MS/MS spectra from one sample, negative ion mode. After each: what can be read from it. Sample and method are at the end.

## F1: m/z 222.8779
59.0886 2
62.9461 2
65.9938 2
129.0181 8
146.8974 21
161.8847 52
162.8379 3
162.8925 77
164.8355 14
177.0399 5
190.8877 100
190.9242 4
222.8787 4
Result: Reads as inorganic or metal-containing ion. RT 35.0 min. Energy setting: 21.5.

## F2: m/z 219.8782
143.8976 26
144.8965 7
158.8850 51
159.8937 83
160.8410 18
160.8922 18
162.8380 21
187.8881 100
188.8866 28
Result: Reads as inorganic or metal-containing ion. RT 35.0 min. Energy setting: 21.5.

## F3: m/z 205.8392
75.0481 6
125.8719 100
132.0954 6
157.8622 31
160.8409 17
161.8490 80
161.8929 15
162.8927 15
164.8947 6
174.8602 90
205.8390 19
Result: Reads as inorganic or metal-containing ion. RT 35.0 min. Energy setting: 21.5.

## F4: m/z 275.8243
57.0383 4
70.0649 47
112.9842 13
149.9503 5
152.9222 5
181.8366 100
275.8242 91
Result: Reads as inorganic or metal-containing ion. RT 35.0 min. Energy setting: 21.5.

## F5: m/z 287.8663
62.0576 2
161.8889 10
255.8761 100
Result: Reads as inorganic or metal-containing ion. A better scan would help confirm this. RT 35.0 min. Energy setting: 21.5.

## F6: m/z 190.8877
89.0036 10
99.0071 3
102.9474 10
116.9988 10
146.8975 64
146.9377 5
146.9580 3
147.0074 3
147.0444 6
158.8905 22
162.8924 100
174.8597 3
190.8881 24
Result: Reads as inorganic or metal-containing ion. RT 35.0 min. Energy setting: 21.5.

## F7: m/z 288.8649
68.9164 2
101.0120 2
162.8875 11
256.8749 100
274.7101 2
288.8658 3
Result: Reads as inorganic or metal-containing ion. A better scan would help confirm this. RT 35.0 min. Energy setting: 21.5.

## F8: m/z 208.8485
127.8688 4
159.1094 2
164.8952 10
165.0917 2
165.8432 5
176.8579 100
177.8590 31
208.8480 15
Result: Reads as inorganic or metal-containing ion. RT 35.0 min. Energy setting: 21.5.

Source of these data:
Organism: Solanum lycopersicum
Instrument: Thermo Q Exactive Plus Orbitrap
Sample: method: C30 reversed phase, negative mode; material: roots; strain: Moneymaker; treatment: control (no waterlogging); extract: isopropanol/chloroform/methanol lipid extraction; chromatography: Reversed phase; Thermo Accucore C30 (150 x 2.1mm,2.6um)
Data set: Hypoxia-driven dynamics of tomato root lipidome
